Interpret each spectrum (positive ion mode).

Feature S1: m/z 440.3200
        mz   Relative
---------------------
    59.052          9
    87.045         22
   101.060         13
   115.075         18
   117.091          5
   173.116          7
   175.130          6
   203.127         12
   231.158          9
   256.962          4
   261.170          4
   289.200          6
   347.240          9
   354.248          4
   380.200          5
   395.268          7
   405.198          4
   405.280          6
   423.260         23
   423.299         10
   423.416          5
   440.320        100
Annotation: Small ions: 87.045 C4H7O2+. Formula: undetermined. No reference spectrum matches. Eluted at 11.8 min.

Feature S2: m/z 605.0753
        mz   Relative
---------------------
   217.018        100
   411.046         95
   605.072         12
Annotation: Candidate ion formulas, none certain: C26H21O17+ (86% of fragment height). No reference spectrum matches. Eluted at 14.9 min.

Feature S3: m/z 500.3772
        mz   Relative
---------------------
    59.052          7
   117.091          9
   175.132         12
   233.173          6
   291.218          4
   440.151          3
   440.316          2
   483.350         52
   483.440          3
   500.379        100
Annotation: [M+NH4]+ of C24H50O9; a weak lead is PPG (8), CC(O)COC(C)COC(C)COC(C)COC(C)COC(C)COC(C)COC(C)CO or something close to it. Eluted at 17.0 min.
Chance of each structure for C24H50O9 [M+NH4]+: 10% PPG (8), CC(O)COC(C)COC(C)COC(C)COC(C)COC(C)COC(C)COC(C)CO; 7% CC(O)COC(C)COC(C)COC(C)COCC(C)OCC(C)OCC(C)OCC(C)O; 6% OCCCOCCCOCCCOCCCOCCCOCCCOCCCOCCCO; 77% none of these
Peak formulas, by exact mass: m/z 117.091 C6H13O2+; m/z 175.132 C9H19O3+; m/z 233.173 C12H25O4+; m/z 483.350 C24H51O9+ (loss of NH3); m/z 500.379 precursor

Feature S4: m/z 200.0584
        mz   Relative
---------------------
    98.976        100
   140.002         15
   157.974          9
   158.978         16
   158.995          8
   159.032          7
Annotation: Likely calcium adduct ion: CaC7H14NO3+. Eluted at 16.9 min.

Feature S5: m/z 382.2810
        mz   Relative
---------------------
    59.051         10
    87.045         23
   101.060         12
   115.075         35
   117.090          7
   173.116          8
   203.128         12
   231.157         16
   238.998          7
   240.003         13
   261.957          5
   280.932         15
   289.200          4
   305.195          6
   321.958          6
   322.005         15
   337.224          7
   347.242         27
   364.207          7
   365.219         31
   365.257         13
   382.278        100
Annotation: Precursor loses H2O + NH3 to 347.242, C2H7N to 337.224. Small ions: 87.045 C4H7O2+. Formula: undetermined. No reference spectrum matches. Eluted at 17.7 min.

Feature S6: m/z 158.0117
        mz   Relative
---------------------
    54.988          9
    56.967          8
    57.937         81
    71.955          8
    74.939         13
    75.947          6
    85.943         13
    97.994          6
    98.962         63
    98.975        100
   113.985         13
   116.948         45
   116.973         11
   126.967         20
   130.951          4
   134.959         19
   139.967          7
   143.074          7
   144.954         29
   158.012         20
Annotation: Likely inorganic or metal-containing ion. Eluted at 10.0 min.

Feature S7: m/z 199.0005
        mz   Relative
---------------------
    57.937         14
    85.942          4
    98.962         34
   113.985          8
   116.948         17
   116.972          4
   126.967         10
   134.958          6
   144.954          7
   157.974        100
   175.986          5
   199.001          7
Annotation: Likely inorganic or metal-containing ion. Eluted at 14.2 min.

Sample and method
Sample origin: Homo sapiens
Method: positive mode
Material: lipid standards
Run type: standard
Title: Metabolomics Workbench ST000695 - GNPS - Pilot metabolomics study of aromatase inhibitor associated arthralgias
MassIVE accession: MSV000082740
